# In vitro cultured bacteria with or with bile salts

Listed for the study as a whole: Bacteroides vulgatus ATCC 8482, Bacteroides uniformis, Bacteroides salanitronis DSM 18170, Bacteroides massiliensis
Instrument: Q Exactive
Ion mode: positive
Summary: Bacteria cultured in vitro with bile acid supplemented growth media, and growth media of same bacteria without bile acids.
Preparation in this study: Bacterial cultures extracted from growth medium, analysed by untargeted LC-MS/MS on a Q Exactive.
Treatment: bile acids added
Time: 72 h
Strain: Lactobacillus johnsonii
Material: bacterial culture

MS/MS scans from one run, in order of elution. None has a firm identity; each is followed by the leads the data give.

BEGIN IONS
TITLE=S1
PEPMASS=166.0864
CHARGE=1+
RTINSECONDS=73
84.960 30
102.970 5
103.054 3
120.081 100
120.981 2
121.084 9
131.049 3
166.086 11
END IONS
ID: [M+H]+ of C9H11NO2; best candidate, uncertain: Phenylalanine, NC(Cc1ccccc1)C(=O)O. Confidence 0.50.
Chance of each structure for C9H11NO2 [M+H]+: Phenylalanine, NC(Cc1ccccc1)C(=O)O (0.50) | none of these (0.50)
Peak formulas, by exact mass: 120.081 C8H10N+ | 166.086 C9H12NO2+ (precursor)

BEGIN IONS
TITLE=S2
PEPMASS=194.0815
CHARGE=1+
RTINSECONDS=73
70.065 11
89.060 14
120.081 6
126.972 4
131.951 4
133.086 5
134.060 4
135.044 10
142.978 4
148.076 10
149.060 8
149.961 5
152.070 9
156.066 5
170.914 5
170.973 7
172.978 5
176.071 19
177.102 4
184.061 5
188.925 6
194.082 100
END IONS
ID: Tentative composition C10H12NO3+. A better scan would help confirm this. Confidence 0.79.
Peak formulas, by exact mass: 70.065 C4H8N+ | 89.060 C4H9O2+ | 120.081 C8H10N+ | 134.060 C8H8NO+ | 135.044 C8H7O2+ | 148.076 C9H10NO+ | 149.060 C9H9O2+ | 152.070 C8H10NO2+ | 156.066 C7H10NO3+ | 176.071 C10H10NO2+ | 194.082 C10H12NO3+ (precursor)

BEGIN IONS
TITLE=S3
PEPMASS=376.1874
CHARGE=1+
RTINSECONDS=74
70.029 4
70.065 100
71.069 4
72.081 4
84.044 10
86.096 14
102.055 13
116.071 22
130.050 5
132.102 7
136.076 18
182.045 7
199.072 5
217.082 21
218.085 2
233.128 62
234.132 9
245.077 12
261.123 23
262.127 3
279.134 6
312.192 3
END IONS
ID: [M+H]+ of C19H25N3O5; a weak lead is Pro-Tyr-Pro, O=C(NC(Cc1ccc(O)cc1)C(=O)N1CCCC1C(=O)O)C1CCCN1 or something close to it. Confidence 0.66.
Chance of each structure for C19H25N3O5 [M+H]+: Pro-Tyr-Pro, O=C(NC(Cc1ccc(O)cc1)C(=O)N1CCCC1C(=O)O)C1CCCN1 (0.66) | none of these (0.34)
Peak formulas, by exact mass: 70.065 C4H8N+ | 84.044 C4H6NO+ | 86.096 C5H12N+ | 102.055 C4H8NO2+ | 116.071 C5H10NO2+ | 130.050 C5H8NO3+ | 132.102 C6H14NO2+ | 136.076 C8H10NO+ | 182.045 C8H8NO4+ | 199.072 C8H11N2O4+ | 217.082 C8H13N2O5+ | 233.128 C13H17N2O2+ | 261.123 C14H17N2O3+ | 279.134 C14H19N2O4+
